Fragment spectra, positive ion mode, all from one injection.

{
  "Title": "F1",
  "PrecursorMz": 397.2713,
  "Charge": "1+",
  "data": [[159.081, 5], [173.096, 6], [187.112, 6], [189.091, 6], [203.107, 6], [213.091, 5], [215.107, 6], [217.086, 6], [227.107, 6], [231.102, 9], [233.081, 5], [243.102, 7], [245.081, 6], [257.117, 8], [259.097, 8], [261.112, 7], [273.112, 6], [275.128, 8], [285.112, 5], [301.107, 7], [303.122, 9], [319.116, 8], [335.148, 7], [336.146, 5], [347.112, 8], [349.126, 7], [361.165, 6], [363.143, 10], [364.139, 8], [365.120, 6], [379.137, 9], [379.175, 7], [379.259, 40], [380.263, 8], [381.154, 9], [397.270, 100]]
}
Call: Mass differences fit H2O to 379.259. Formula candidates: C21H37N2O5+, score 0.27. Retention 5.9 min.

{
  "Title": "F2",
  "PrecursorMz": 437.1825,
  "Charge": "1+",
  "data": [[83.050, 25, "C5H7O+"], [201.091, 26, "C13H13O2+"], [215.107, 24, "C14H15O2+"], [225.127, 23, "C16H17O+"], [227.106, 30, "C15H15O2+"], [239.107, 23, "C16H15O2+"], [243.102, 28, "C15H15O3+"], [255.101, 33, "C16H15O3+"], [257.081, 23, "C15H13O4+"], [257.117, 28, "C16H17O3+"], [269.117, 24, "C17H17O3+"], [271.096, 23, "C16H15O4+"], [273.112, 27, "C16H17O4+"], [281.117, 26], [283.096, 24], [285.112, 23, "C17H17O4+"], [299.091, 23], [299.128, 27, "C18H19O4+"], [315.123, 26, "C18H19O5+"], [329.136, 25], [341.137, 24, "C20H21O5+ (C2H8O4 lost)"], [343.117, 24, "C19H19O6+ (C3H10O3 lost)"], [359.148, 32, "C20H23O6+ (C2H6O3 lost)"], [389.123, 26, "C20H21O8+ (C2H8O lost)"], [401.160, 25, "C22H25O7+ (2 H2O lost)"], [403.138, 28, "C21H23O8+ (CH6O lost)"], [404.135, 23], [404.169, 24], [405.118, 32], [406.150, 34], [419.133, 25], [419.170, 36, "C22H27O8+ (H2O lost)"], [420.167, 28], [421.149, 24, "C21H25O9+ (CH4 lost)"], [435.164, 34], [437.180, 100, "C22H29O9+ precursor"]]
}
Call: Best ion formula, uncertain: C22H29O9+. Estimated probability 0.80. Retention 6.0 min.

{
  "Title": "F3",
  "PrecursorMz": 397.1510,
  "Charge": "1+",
  "data": [[189.092, 12, "C12H13O2+"], [201.091, 11, "C13H13O2+"], [203.107, 10, "C13H15O2+"], [215.107, 14, "C14H15O2+"], [217.086, 11, "C13H13O3+"], [227.107, 11, "C15H15O2+"], [229.122, 12, "C15H17O2+"], [231.102, 15, "C14H15O3+"], [243.102, 12, "C15H15O3+"], [245.080, 11, "C14H13O4+"], [257.118, 10, "C16H17O3+"], [259.097, 15, "C15H15O4+"], [261.112, 10, "C15H17O4+"], [273.112, 14, "C16H17O4+"], [275.128, 12, "C16H19O4+"], [277.107, 11, "C15H17O5+"], [287.091, 11, "C16H15O5+"], [291.121, 11], [301.107, 13, "C17H17O5+ (C2H8O4 lost)"], [301.144, 11, "C18H21O4+ (CH4O5 lost)"], [303.122, 15, "C17H19O5+ (C2H6O4 lost)"], [317.139, 11, "C18H21O5+ (CH4O4 lost)"], [319.117, 16, "C17H19O6+ (C2H6O3 lost)"], [331.117, 12, "C18H19O6+ (CH6O3 lost)"], [335.148, 10, "C18H23O6+ (CH2O3 lost)"], [347.112, 13, "C18H19O7+ (CH6O2 lost)"], [361.129, 12, "C19H21O7+ (2 H2O lost)"], [361.248, 12], [363.142, 19], [364.141, 10], [365.122, 12, "C18H21O8+ (CH4O lost)"], [379.138, 17, "C19H23O8+ (H2O lost)"], [379.259, 100], [380.262, 18], [381.154, 16], [397.145, 12, "C19H25O9+ precursor"]]
}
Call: Likely formula C19H24O9 ([M+H]+, ion C19H25O9+). Estimated probability 0.81. Retention 5.9 min.

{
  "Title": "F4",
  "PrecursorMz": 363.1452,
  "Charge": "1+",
  "data": [[157.101, 20, "C12H13+"], [171.117, 22, "C13H15+"], [173.096, 25, "C12H13O+"], [185.096, 21, "C13H13O+"], [187.112, 22, "C13H15O+"], [189.091, 20, "C12H13O2+"], [199.112, 24, "C14H15O+"], [201.091, 24, "C13H13O2+"], [203.107, 23, "C13H15O2+"], [211.112, 21, "C15H15O+"], [213.091, 24, "C14H13O2+"], [215.107, 26, "C14H15O2+"], [217.086, 23, "C13H13O3+"], [225.091, 21, "C15H13O2+"], [227.106, 20, "C15H15O2+"], [229.086, 25, "C14H13O3+"], [229.122, 24, "C15H17O2+"], [231.102, 25, "C14H15O3+"], [241.086, 22, "C15H13O3+"], [241.122, 25, "C16H17O2+"], [243.101, 30, "C15H15O3+"], [245.117, 27, "C15H17O3+"], [257.117, 33, "C16H17O3+"], [259.097, 20, "C15H15O4+"], [259.133, 21, "C16H19O3+"], [271.096, 26, "C16H15O4+ (C3H8O3 lost)"], [271.133, 21, "C17H19O3+ (C2H4O4 lost)"], [285.112, 34, "C17H17O4+ (C2H6O3 lost)"], [287.128, 22, "C17H19O4+ (C2H4O3 lost)"], [289.105, 20], [301.143, 23, "C18H21O4+ (CH2O3 lost)"], [303.121, 34], [317.137, 22], [331.118, 19, "C18H19O6+ (CH4O lost)"], [345.133, 27, "C19H21O6+ (H2O lost)"], [363.144, 100, "C19H23O7+ precursor"]]
}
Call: Likely formula C19H22O7 ([M+H]+, ion C19H23O7+). Estimated probability 0.95. Retention 6.0 min.
Possible structures for C19H22O7 [M+H]+ (probability): Nagilactone C, CC(C)c1oc(=O)cc2c1C(O)C1OC(=O)C3(C)C(O)C4OC4C2(C)C13, p=14%; other, p=86%

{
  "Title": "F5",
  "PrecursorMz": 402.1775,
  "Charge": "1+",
  "data": [[86.097, 36, "C5H12N+"], [159.080, 35, "C11H11O+"], [189.091, 38, "C12H13O2+"], [201.091, 37, "C13H13O2+"], [211.112, 33, "C15H15O+"], [215.107, 34, "C14H15O2+"], [219.102, 40, "C13H15O3+"], [225.091, 38, "C15H13O2+"], [227.107, 35, "C15H15O2+"], [229.155, 47], [231.102, 33], [239.106, 37, "C16H15O2+"], [247.097, 32], [251.106, 35, "C17H15O2+"], [253.122, 40, "C17H17O2+"], [255.102, 36, "C16H15O3+"], [265.123, 33], [269.117, 38, "C17H17O3+"], [275.091, 42, "C15H15O5+"], [281.117, 32], [283.097, 43, "C17H15O4+"], [285.112, 35, "C17H17O4+"], [287.127, 32, "C17H19O4+"], [295.133, 39], [297.113, 45], [297.149, 42], [307.117, 55, "C16H19O6+ (C2H9NO3 lost)"], [325.107, 33], [335.111, 41, "C17H19O7+ (CH9NO2 lost)"], [341.139, 49], [343.116, 39], [343.152, 35], [353.121, 47], [367.137, 52, "C18H23O8+ (H2O + NH3 lost)"], [371.109, 32], [400.248, 100]]
}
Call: Best ion formula, uncertain: C18H28NO9+. This ion alone may not settle the call. Estimated probability 0.84. Retention 6.0 min.

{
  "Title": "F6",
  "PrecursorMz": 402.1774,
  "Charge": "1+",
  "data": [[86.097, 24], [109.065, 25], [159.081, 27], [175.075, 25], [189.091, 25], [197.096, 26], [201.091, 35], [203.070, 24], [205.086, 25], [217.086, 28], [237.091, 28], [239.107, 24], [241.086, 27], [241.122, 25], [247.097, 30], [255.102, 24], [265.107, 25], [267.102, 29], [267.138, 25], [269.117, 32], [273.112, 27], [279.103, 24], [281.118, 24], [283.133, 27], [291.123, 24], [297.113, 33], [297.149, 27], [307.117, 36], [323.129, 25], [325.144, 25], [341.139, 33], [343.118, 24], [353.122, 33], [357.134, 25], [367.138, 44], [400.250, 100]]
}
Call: Mass differences fit H2O + NH3 to 367.138. Fragments with one fitting formula: 86.097 C5H12N+. Retention 5.9 min.

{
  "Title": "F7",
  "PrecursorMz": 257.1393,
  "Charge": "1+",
  "data": [[111.044, 67, "C6H7O2+"], [111.081, 26, "C7H11O+"], [119.086, 30, "C9H11+"], [121.065, 23, "C8H9O+"], [135.081, 31, "C9H11O+"], [155.086, 22, "C12H11+"], [157.101, 27, "C12H13+"], [161.096, 43, "C11H13O+ (C2H8O4 lost)"], [163.075, 31, "C10H11O2+ (C3H10O3 lost)"], [169.101, 27], [171.081, 26, "C12H11O+ (CH10O4 lost)"], [171.117, 23], [179.107, 100, "C11H15O2+ (C2H6O3 lost)"], [181.086, 30, "C10H13O3+ (C3H8O2 lost)"], [183.081, 27], [183.117, 24], [185.096, 30, "C13H13O+ (H8O4 lost)"], [189.091, 22, "C12H13O2+ (CH8O3 lost)"], [193.122, 23, "C12H17O2+ (CH2O2 + H2O lost)"], [197.096, 60], [197.133, 30], [199.076, 36], [199.112, 36], [207.102, 32, "C12H15O3+ (CH6O2 lost)"], [211.112, 32], [213.091, 31], [213.128, 23], [215.107, 22], [223.097, 32, "C12H15O4+ (CH6O lost)"], [223.133, 25], [225.112, 30, "C12H17O4+ (CH4O lost)"], [229.086, 30], [229.122, 29], [239.128, 42, "C13H19O4+ (H2O lost)"], [255.101, 33], [255.138, 45]]
}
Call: Likely formula C13H20O5 ([M+H]+, ion C13H21O5+). Estimated probability 0.87. Retention 6.0 min.

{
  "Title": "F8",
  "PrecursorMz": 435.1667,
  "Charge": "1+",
  "data": [[177.091, 11, "C11H13O2+"], [193.086, 12, "C11H13O3+"], [211.112, 12, "C15H15O+"], [213.091, 12, "C14H13O2+"], [225.091, 14, "C15H13O2+"], [227.107, 14, "C15H15O2+"], [229.086, 12, "C14H13O3+"], [231.101, 12, "C14H15O3+"], [239.106, 13, "C16H15O2+"], [241.086, 12, "C15H13O3+"], [243.102, 12, "C15H15O3+"], [253.086, 15, "C16H13O3+"], [253.123, 11, "C17H17O2+"], [255.102, 26, "C16H15O3+"], [269.117, 13, "C17H17O3+"], [271.096, 14, "C16H15O4+"], [283.096, 15, "C17H15O4+"], [297.113, 17, "C18H17O4+"], [299.091, 11, "C17H15O5+"], [299.128, 12, "C18H19O4+"], [301.107, 15, "C17H17O5+"], [311.128, 13, "C19H19O4+"], [313.107, 16, "C18H17O5+"], [313.143, 13, "C19H21O4+"], [315.123, 13, "C18H19O5+"], [329.138, 14, "C19H21O5+"], [341.138, 13, "C20H21O5+ (C2H6O4 lost)"], [343.117, 11, "C19H19O6+ (C3H8O3 lost)"], [357.134, 17, "C20H21O6+ (C2H6O3 lost)"], [373.128, 13, "C20H21O7+ (C2H6O2 lost)"], [402.119, 12], [403.143, 15], [417.156, 23, "C22H25O8+ (H2O lost)"], [419.171, 12], [433.188, 13], [435.165, 100, "C22H27O9+ precursor"]]
}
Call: Likely formula C22H26O9 ([M+H]+, ion C22H27O9+). Estimated probability 0.83. Retention 5.9 min.

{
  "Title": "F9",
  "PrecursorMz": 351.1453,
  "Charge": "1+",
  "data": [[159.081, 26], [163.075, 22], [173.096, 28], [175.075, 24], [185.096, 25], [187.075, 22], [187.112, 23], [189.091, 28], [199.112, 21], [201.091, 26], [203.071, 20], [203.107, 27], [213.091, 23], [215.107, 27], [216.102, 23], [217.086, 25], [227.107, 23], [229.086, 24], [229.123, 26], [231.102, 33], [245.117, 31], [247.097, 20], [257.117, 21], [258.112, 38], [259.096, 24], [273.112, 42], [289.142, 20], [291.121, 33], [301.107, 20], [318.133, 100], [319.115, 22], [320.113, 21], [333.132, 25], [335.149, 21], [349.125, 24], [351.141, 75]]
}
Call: Mass differences fit C6H10O5 to 189.091. Retention 5.9 min.

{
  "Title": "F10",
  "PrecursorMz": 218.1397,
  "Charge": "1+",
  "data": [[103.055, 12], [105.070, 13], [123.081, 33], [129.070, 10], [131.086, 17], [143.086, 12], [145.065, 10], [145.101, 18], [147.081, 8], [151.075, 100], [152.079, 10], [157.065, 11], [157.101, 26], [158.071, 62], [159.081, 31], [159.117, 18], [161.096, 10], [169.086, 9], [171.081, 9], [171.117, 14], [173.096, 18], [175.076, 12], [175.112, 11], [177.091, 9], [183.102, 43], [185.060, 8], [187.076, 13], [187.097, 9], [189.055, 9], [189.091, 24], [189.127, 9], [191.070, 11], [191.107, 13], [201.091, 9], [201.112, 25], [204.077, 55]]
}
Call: The ion is C10H20NO4+. Retention 5.9 min.

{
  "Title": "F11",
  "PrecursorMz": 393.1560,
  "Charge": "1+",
  "data": [[185.096, 19, "C13H13O+"], [189.091, 19, "C12H13O2+"], [201.091, 20, "C13H13O2+"], [211.112, 19, "C15H15O+"], [213.091, 24, "C14H13O2+"], [215.107, 25, "C14H15O2+"], [227.107, 33, "C15H15O2+"], [229.086, 22, "C14H13O3+"], [229.122, 21, "C15H17O2+"], [231.102, 22, "C14H15O3+"], [241.086, 20, "C15H13O3+"], [241.122, 26, "C16H17O2+"], [243.102, 23, "C15H15O3+"], [245.118, 24, "C15H17O3+"], [255.101, 26, "C16H15O3+"], [257.117, 19, "C16H17O3+"], [259.096, 22, "C15H15O4+"], [269.117, 21, "C17H17O3+"], [271.096, 21, "C16H15O4+"], [271.133, 22, "C17H19O3+"], [273.112, 29, "C16H17O4+"], [285.113, 20, "C17H17O4+"], [285.148, 19, "C18H21O3+"], [287.128, 31, "C17H19O4+"], [301.106, 18], [315.122, 35, "C18H19O5+ (C2H6O3 lost)"], [317.136, 18], [333.130, 26], [343.117, 19, "C19H19O6+ (CH6O2 lost)"], [347.148, 20, "C19H23O6+ (CH2O2 lost)"], [359.147, 18], [361.130, 21, "C19H21O7+ (CH4O lost)"], [362.123, 19], [375.143, 27, "C20H23O7+ (H2O lost)"], [391.135, 26], [393.154, 100, "C20H25O8+ precursor"]]
}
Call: Likely formula C20H24O8 ([M+H]+, ion C20H25O8+). Estimated probability 0.82. Retention 6.0 min.

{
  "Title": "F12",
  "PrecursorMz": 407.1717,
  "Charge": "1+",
  "data": [[134.097, 34], [189.091, 32, "C12H13O2+"], [201.091, 30, "C13H13O2+"], [210.112, 31], [213.091, 33, "C14H13O2+"], [215.107, 50, "C14H15O2+"], [227.107, 40, "C15H15O2+"], [231.101, 34, "C14H15O3+"], [239.107, 30, "C16H15O2+"], [241.086, 46, "C15H13O3+"], [241.122, 36, "C16H17O2+"], [243.101, 33, "C15H15O3+"], [255.101, 31, "C16H15O3+"], [257.117, 34, "C16H17O3+"], [269.079, 34], [269.117, 47, "C17H17O3+"], [271.096, 30, "C16H15O4+"], [271.133, 35, "C17H19O3+"], [273.113, 31, "C16H17O4+"], [283.133, 30, "C18H19O3+"], [285.112, 44, "C17H17O4+"], [287.127, 32, "C17H19O4+"], [299.127, 38, "C18H19O4+"], [301.107, 34, "C17H17O5+"], [301.143, 36, "C18H21O4+"], [303.122, 35, "C17H19O5+"], [329.102, 30, "C18H17O6+ (C3H10O2 lost)"], [329.138, 44, "C19H21O5+ (C2H6O3 lost)"], [331.117, 49, "C18H19O6+ (C3H8O2 lost)"], [345.132, 36], [347.113, 30, "C18H19O7+ (C3H8O lost)"], [357.107, 43], [375.117, 79], [389.158, 54], [390.157, 32], [407.171, 100, "C21H27O8+ precursor"]]
}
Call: Best ion formula, uncertain: C21H27O8+. Estimated probability 0.80. Retention 6.0 min.
Possible structures for C21H26O8 [M+H]+ (probability): Ailantinol A, COC(=O)C(C)C1CC(=O)OC2CC3C(C)=CC(=O)C(O)C3(C)C3C(=O)OCC213, p=15%; other, p=85%

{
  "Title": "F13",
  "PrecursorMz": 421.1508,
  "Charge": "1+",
  "data": [[201.091, 11, "C13H13O2+"], [211.112, 13, "C15H15O+"], [213.091, 13, "C14H13O2+"], [227.107, 14, "C15H15O2+"], [239.107, 13, "C16H15O2+"], [243.102, 14, "C15H15O3+"], [253.122, 13, "C17H17O2+"], [255.137, 13, "C17H19O2+"], [257.117, 16, "C16H17O3+"], [267.101, 12, "C17H15O3+"], [269.081, 12, "C16H13O4+"], [269.117, 16, "C17H17O3+"], [271.096, 14, "C16H15O4+"], [273.112, 14, "C16H17O4+"], [283.097, 12, "C17H15O4+"], [283.133, 12, "C18H19O3+"], [285.112, 19, "C17H17O4+"], [297.112, 12, "C18H17O4+"], [301.107, 14, "C17H17O5+"], [303.122, 12, "C17H19O5+"], [311.091, 13, "C18H15O5+"], [313.107, 12, "C18H17O5+"], [315.122, 15, "C18H19O5+"], [327.123, 13, "C19H19O5+ (C2H6O4 lost)"], [343.118, 18, "C19H19O6+ (C2H6O3 lost)"], [343.154, 13, "C20H23O5+ (CH2O4 lost)"], [361.126, 20], [389.120, 14], [390.156, 12], [403.139, 12, "C21H23O8+ (H2O lost)"], [403.176, 15], [405.154, 12], [419.171, 16], [419.216, 11], [419.260, 12], [421.148, 100, "C21H25O9+ precursor"]]
}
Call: Likely formula C21H24O9 ([M+H]+, ion C21H25O9+). Estimated probability 0.70. Retention 6.0 min.

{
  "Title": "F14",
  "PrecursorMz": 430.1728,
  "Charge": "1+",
  "data": [[119.086, 70, "C9H11+"], [173.096, 79, "C12H13O+"], [177.091, 80, "C11H13O2+"], [189.091, 66, "C12H13O2+"], [205.086, 79, "C12H13O3+"], [211.112, 81, "C15H15O+"], [213.091, 74, "C14H13O2+"], [215.107, 70, "C14H15O2+"], [217.086, 69, "C13H13O3+"], [219.102, 93, "C13H15O3+"], [229.086, 75, "C14H13O3+"], [231.102, 90, "C14H15O3+"], [239.106, 70, "C16H15O2+"], [241.086, 77], [243.102, 74], [245.117, 74, "C15H17O3+"], [247.097, 75, "C14H15O4+"], [253.123, 71, "C17H17O2+"], [257.118, 69, "C16H17O3+"], [265.123, 66, "C18H17O2+"], [273.112, 72, "C16H17O4+"], [275.091, 78], [281.117, 73, "C18H17O3+"], [289.107, 68, "C16H17O5+"], [311.129, 70], [317.102, 66, "C17H17O6+"], [319.117, 79, "C17H19O6+"], [335.112, 69, "C17H19O7+ (C2H9NO3 lost)"], [335.148, 87, "C18H23O6+ (CH5NO4 lost)"], [337.128, 68, "C17H21O7+ (C2H7NO3 lost)"], [349.128, 67, "C18H21O7+ (CH7NO3 lost)"], [379.140, 89], [381.118, 94, "C18H21O9+ (CH7NO lost)"], [395.132, 100, "C19H23O9+ (H2O + NH3 lost)"], [395.171, 91], [411.249, 77]]
}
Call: Best ion formula, uncertain: C19H28NO10+. Estimated probability 0.57. Retention 6.0 min.

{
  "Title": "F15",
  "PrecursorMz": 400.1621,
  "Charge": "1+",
  "data": [[163.075, 50, "C10H11O2+"], [173.096, 53, "C12H13O+"], [201.091, 70, "C13H13O2+"], [203.070, 50, "C12H11O3+"], [205.086, 56, "C12H13O3+"], [215.106, 59, "C14H15O2+"], [219.101, 55, "C13H15O3+"], [221.081, 50, "C12H13O4+"], [227.107, 55, "C15H15O2+"], [229.086, 65], [229.155, 54], [231.102, 68, "C14H15O3+"], [243.102, 68, "C15H15O3+"], [245.080, 56], [245.117, 57, "C15H17O3+"], [257.117, 62, "C16H17O3+"], [261.112, 82, "C15H17O4+"], [275.091, 53, "C15H15O5+"], [277.107, 53, "C15H17O5+"], [289.107, 82, "C16H17O5+"], [303.121, 59], [321.132, 87], [323.110, 57], [333.132, 58], [337.126, 60], [341.138, 51], [349.128, 66], [351.107, 54, "C17H19O8+ (CH7NO lost)"], [351.144, 54], [363.143, 59], [365.122, 84, "C18H21O8+ (H2O + NH3 lost)"], [365.159, 100], [368.134, 55, "C17H22NO8+ (CH4O lost)"], [383.134, 56, "C18H23O9+ (NH3 lost)"], [398.230, 50], [398.272, 61]]
}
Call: Best ion formula, uncertain: C18H26NO9+. Estimated probability 0.69. Retention 5.9 min.

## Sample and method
Listed for the study as a whole: Synechococcus, environmental samples
Instrument: Q Exactive HF-X
Preparation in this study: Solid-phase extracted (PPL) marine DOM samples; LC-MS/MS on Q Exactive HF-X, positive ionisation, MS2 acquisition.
Method: positive mode, MS2, Q Exactive HF-X
Title: DOM Interlab-LCMS 2021 - lab 18
Repository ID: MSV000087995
